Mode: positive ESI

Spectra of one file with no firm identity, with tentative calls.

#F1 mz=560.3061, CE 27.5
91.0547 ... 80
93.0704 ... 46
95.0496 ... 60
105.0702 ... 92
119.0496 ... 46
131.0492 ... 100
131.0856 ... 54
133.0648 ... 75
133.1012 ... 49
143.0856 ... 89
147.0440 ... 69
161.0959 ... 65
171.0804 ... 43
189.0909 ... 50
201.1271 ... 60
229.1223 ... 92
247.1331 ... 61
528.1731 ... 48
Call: C27H46NO11+; most likely C27H42O11 as [M+NH4]+. No structure assigned.
Peak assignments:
- 91.0547 = C7H7+
- 93.0704 = C7H9+
- 95.0496 = C6H7O+
- 105.0702 = C8H9+
- 119.0496 = C8H7O+
- 131.0492 = C9H7O+
- 131.0856 = C10H11+
- 133.0648 = C9H9O+
- 133.1012 = C10H13+
- 143.0856 = C11H11+
- 147.0440 = C9H7O2+
- 161.0959 = C11H13O+
- 171.0804 = C12H11O+
- 189.0909 = C12H13O2+
- 201.1271 = C14H17O+
- 229.1223 = C15H17O2+
- 247.1331 = C15H19O3+

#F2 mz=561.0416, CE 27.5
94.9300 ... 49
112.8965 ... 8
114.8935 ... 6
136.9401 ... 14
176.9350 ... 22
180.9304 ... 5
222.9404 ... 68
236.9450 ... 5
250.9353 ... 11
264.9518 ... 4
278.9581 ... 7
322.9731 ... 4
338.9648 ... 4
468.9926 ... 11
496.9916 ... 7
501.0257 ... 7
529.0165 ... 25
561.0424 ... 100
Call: Reads as inorganic or metal-containing ion.

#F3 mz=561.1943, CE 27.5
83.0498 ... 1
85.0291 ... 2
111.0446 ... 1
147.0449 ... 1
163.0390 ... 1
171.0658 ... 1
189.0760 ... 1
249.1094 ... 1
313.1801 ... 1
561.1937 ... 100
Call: Ion formula probably C26H34NaO12+.
Peak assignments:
- 83.0498 = C5H7O+
- 85.0291 = C4H5O2+
- 111.0446 = C6H7O2+
- 147.0449 = C9H7O2+
- 163.0390 = C9H7O3+
- 171.0658 = C8H11O4+
- 189.0760 = C8H13O5+
- 249.1094 = C12H18NaO4+
- 313.1801 = C20H25O3+
- 561.1937 = C26H34NaO12+ (precursor)

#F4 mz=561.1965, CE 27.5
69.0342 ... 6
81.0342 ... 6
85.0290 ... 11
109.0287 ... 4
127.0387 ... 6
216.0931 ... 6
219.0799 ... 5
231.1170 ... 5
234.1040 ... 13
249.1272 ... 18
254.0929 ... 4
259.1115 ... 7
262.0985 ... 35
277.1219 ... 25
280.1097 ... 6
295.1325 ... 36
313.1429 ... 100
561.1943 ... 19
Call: C28H33O12+; most likely C28H32O12 as [M+H]+. No structure assigned.
Peak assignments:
- 69.0342 = C4H5O+
- 81.0342 = C5H5O+
- 85.0290 = C4H5O2+
- 109.0287 = C6H5O2+
- 127.0387 = C6H7O3+
- 219.0799 = C16H11O+
- 231.1170 = C18H15+
- 234.1040 = C17H14O+•
- 249.1272 = C18H17O+
- 259.1115 = C19H15O+
- 262.0985 = C18H14O2+•
- 277.1219 = C19H17O2+
- 295.1325 = C19H19O3+
- 313.1429 = C19H21O4+
- 561.1943 = C28H33O12+ (precursor)

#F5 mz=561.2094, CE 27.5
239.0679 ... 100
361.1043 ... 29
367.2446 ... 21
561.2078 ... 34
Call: Ion formula probably C30H34NaO9+.
Peak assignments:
- 239.0679 = C13H12NaO3+
- 361.1043 = C20H18NaO5+
- 561.2078 = C30H34NaO9+ (precursor)

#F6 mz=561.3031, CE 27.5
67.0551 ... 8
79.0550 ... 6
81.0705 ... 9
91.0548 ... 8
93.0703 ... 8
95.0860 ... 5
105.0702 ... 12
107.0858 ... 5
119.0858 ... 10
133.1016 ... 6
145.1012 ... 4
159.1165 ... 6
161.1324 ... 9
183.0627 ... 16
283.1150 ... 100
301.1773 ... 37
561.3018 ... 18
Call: By mass alone: 161.1324 C12H17+, 159.1165 C12H15+, 133.1016 C10H13+, 119.0858 C9H11+, 105.0702 C8H9+, 95.0860 C7H11+, 93.0703 C7H9+, 91.0548 C7H7+, 81.0705 C6H9+. Candidate ion formulas, none certain: C29H46NaO9+ (89% of fragment height). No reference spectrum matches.

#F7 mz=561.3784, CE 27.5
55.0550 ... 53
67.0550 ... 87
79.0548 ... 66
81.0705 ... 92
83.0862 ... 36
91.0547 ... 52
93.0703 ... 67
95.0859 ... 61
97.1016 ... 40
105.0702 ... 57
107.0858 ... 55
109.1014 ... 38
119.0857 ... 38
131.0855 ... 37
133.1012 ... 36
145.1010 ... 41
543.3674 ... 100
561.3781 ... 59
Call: C33H53O7+; most likely C33H52O7 as [M+H]+. No structure assigned.
Peak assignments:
- 55.0550 = C4H7+
- 67.0550 = C5H7+
- 79.0548 = C6H7+
- 81.0705 = C6H9+
- 83.0862 = C6H11+
- 91.0547 = C7H7+
- 93.0703 = C7H9+
- 95.0859 = C7H11+
- 97.1016 = C7H13+
- 105.0702 = C8H9+
- 107.0858 = C8H11+
- 109.1014 = C8H13+
- 119.0857 = C9H11+
- 131.0855 = C10H11+
- 133.1012 = C10H13+
- 145.1010 = C11H13+
- 543.3674 = C33H51O6+ (loss of H2O)
- 561.3781 = C33H53O7+ (precursor)

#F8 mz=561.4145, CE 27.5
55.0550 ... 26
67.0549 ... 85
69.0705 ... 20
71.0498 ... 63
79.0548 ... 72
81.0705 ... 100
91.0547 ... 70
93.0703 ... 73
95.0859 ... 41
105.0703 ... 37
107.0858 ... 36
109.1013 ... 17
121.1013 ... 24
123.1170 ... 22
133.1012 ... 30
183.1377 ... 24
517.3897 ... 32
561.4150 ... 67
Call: Ion formula probably C34H57O6+.
Peak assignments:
- 55.0550 = C4H7+
- 67.0549 = C5H7+
- 69.0705 = C5H9+
- 71.0498 = C4H7O+
- 79.0548 = C6H7+
- 81.0705 = C6H9+
- 91.0547 = C7H7+
- 93.0703 = C7H9+
- 95.0859 = C7H11+
- 105.0703 = C8H9+
- 107.0858 = C8H11+
- 109.1013 = C8H13+
- 121.1013 = C9H13+
- 123.1170 = C9H15+
- 133.1012 = C10H13+
- 183.1377 = C11H19O2+
- 517.3897 = C32H53O5+ (loss of C2H4O)
- 561.4150 = C34H57O6+ (precursor)
